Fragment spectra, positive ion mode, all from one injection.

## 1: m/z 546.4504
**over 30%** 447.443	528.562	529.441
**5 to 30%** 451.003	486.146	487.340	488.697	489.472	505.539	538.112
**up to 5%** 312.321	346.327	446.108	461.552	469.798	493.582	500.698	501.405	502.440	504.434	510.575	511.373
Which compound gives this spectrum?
Ion formula probably C34H60NO4+. A better scan would help confirm this. Retention 2861 s.

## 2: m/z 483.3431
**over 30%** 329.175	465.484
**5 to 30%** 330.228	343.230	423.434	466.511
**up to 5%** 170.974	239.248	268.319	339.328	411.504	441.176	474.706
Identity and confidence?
Composition C29H48NaO4+; not identified further. A better scan would help confirm this. Retention 2863 s.

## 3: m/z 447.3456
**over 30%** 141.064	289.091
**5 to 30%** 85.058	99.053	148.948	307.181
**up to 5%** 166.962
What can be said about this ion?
Ion formula probably C28H47O4+. A better scan would help confirm this. Some main peaks are unassigned, so the spectrum may be mixed. Retention 2865 s.

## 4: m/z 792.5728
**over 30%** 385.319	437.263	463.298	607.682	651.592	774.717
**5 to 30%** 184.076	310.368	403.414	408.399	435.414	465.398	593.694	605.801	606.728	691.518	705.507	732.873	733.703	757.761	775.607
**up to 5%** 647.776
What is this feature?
Ion formula probably C42H83NO10P+. Retention 2866 s.

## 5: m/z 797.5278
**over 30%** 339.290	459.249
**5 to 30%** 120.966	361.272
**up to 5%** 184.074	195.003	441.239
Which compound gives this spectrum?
Ion formula probably C42H79NaO10P+. Retention 2866 s.
Assigned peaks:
  m/z 195.003 C3H9NaO6P+
  m/z 339.290 C21H39O3+
  m/z 361.272 C21H38NaO3+
  m/z 459.249 C21H41NaO7P+

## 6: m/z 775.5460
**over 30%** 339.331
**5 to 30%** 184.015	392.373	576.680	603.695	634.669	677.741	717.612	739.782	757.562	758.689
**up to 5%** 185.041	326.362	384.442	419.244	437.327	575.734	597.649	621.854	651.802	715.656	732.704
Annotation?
Ion formula probably C42H80O10P+. A better scan would help confirm this. Some main peaks are unassigned, so the spectrum may be mixed. Retention 2868 s.

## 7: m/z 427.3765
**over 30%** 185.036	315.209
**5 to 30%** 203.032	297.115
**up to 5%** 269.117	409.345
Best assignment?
Composition C26H51O4+; not identified further. A better scan would help confirm this. Some main peaks are unassigned, so the spectrum may be mixed. Retention 2878 s.

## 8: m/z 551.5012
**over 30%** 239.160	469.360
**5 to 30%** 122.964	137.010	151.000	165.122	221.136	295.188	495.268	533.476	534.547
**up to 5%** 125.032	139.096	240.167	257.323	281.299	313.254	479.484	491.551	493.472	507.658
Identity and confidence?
Composition C35H67O4+; not identified further. A better scan would help confirm this. Retention 2880 s.

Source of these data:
Source: Homo sapiens
Instrument: LTQ Orbitrap Velos
Treatment: mock infection
Time: 12 hours
Material: Calu-3 2B4 cells
Method: lipidomics, positive mode
Data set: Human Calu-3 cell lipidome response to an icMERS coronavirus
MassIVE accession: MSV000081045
